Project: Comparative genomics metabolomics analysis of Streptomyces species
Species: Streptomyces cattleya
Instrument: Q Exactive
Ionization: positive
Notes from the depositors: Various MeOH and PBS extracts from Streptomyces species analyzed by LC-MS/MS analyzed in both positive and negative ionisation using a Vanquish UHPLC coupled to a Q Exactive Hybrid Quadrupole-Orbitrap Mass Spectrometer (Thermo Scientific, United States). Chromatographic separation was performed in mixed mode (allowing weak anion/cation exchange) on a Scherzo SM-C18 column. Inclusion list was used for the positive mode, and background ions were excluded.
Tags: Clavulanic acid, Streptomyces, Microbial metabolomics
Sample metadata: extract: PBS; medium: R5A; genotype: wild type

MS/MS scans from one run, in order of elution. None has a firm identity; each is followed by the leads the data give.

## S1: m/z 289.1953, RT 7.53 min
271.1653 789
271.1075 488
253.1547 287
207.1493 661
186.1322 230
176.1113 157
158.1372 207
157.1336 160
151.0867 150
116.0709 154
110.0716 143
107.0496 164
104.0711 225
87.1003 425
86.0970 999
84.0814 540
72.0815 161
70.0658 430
Small ions: 157.1336 C8H17N2O+, 116.0709 C5H10NO2+, 104.0711 C4H10NO2+, 86.0970 C5H12N+, 84.0814 C5H10N+, 72.0815 C4H10N+, 70.0658 C4H8N+. Possible markers: 86.0970 (leucine or isoleucine immonium), 84.0814 (lysine or pipecolate immonium), 70.0658 (proline immonium).

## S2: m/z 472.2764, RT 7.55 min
472.2781 360 precursor
454.2679 38
371.2289 22
248.1602 63 C10H22N3O4+
230.1497 22
197.1284 81 C10H17N2O2+
147.1128 28
130.0863 31
129.1024 999 C6H13N2O+
129.0660 63 C5H9N2O2+
116.0708 38
110.0716 31
101.1078 22
86.0970 157 C5H12N+
84.0814 745 C5H10N+
84.0450 98 C4H6NO+
72.0814 38
70.0658 125 C4H8N+
Ion formula probably C21H38N5O7+. (p = 0.54)

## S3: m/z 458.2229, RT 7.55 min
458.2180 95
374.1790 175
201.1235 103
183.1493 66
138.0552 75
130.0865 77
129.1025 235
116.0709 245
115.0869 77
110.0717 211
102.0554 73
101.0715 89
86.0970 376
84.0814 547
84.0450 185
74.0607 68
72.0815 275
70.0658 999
Small ions: 138.0552 C7H8NO2+, 130.0865 C6H12NO2+, 129.1025 C6H13N2O+, 116.0709 C5H10NO2+, 115.0869 C5H11N2O+, 110.0717 C5H8N3+, 102.0554 C4H8NO2+, 101.0715 C4H9N2O+, 86.0970 C5H12N+, 84.0814 C5H10N+, 84.0450 C4H6NO+, 74.0607 C3H8NO+, 72.0815 C4H10N+, 70.0658 C4H8N+. Possible markers: 110.0717 (histidine immonium), 86.0970 (leucine or isoleucine immonium), 84.0814 (lysine or pipecolate immonium).

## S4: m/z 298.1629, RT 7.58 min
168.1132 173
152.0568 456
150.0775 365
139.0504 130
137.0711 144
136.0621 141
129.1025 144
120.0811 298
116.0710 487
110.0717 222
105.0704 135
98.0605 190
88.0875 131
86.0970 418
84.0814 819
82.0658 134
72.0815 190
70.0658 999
Small ions: 168.1132 C8H14N3O+, 150.0775 C6H8N5+, 137.0711 C7H9N2O+, 136.0621 C5H6N5+, 129.1025 C6H13N2O+, 120.0811 C8H10N+, 116.0710 C5H10NO2+, 110.0717 C5H8N3+, 105.0704 C8H9+, 98.0605 C5H8NO+, 88.0875 C3H10N3+, 86.0970 C5H12N+, 84.0814 C5H10N+, 82.0658 C5H8N+, 72.0815 C4H10N+, 70.0658 C4H8N+. Possible markers: 120.0811 (phenylalanine immonium), 110.0717 (histidine immonium), 86.0970 (leucine or isoleucine immonium).

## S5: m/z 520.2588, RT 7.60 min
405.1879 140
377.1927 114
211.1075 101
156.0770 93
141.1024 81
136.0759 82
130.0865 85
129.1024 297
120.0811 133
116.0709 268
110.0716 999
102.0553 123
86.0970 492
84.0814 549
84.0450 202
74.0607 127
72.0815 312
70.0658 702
Small ions: 156.0770 C6H10N3O2+, 141.1024 C7H13N2O+, 136.0759 C8H10NO+, 130.0865 C6H12NO2+, 129.1024 C6H13N2O+, 120.0811 C8H10N+, 116.0709 C5H10NO2+, 110.0716 C5H8N3+, 102.0553 C4H8NO2+, 86.0970 C5H12N+, 84.0814 C5H10N+, 84.0450 C4H6NO+, 74.0607 C3H8NO+, 72.0815 C4H10N+, 70.0658 C4H8N+. Possible markers: 110.0716 (histidine immonium), 86.0970 (leucine or isoleucine immonium), 84.0814 (lysine or pipecolate immonium). Candidate ion formulas, none certain: C33H34N3O3+ 0.48; C25H38N5O5S+ 0.24; C19H39N5NaO10+ 0.13.

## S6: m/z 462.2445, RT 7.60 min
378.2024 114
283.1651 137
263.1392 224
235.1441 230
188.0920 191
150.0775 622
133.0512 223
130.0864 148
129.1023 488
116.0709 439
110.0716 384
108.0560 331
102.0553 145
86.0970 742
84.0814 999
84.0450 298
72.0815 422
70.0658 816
Small ions: 150.0775 C6H8N5+, 133.0512 C6H5N4+, 130.0864 C6H12NO2+, 129.1023 C6H13N2O+, 116.0709 C5H10NO2+, 110.0716 C5H8N3+, 108.0560 C5H6N3+, 102.0553 C4H8NO2+, 86.0970 C5H12N+, 84.0814 C5H10N+, 84.0450 C4H6NO+, 72.0815 C4H10N+, 70.0658 C4H8N+. Possible markers: 110.0716 (histidine immonium), 86.0970 (leucine or isoleucine immonium), 84.0814 (lysine or pipecolate immonium).

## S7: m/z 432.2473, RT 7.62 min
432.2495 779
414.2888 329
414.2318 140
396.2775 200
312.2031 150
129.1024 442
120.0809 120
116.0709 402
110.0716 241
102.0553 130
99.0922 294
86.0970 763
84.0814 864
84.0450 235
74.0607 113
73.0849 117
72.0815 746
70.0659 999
Small ions: 129.1024 C6H13N2O+, 120.0809 C8H10N+, 116.0709 C5H10NO2+, 110.0716 C5H8N3+, 102.0553 C4H8NO2+, 99.0922 C5H11N2+, 86.0970 C5H12N+, 84.0814 C5H10N+, 84.0450 C4H6NO+, 74.0607 C3H8NO+, 72.0815 C4H10N+. Possible markers: 110.0716 (histidine immonium), 86.0970 (leucine or isoleucine immonium), 84.0814 (lysine or pipecolate immonium).

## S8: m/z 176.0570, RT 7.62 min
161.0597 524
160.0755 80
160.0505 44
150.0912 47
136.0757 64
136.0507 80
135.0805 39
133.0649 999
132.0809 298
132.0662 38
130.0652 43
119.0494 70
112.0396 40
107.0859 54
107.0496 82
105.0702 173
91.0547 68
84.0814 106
Small ions: 107.0496 C7H7O+, 84.0814 C5H10N+.
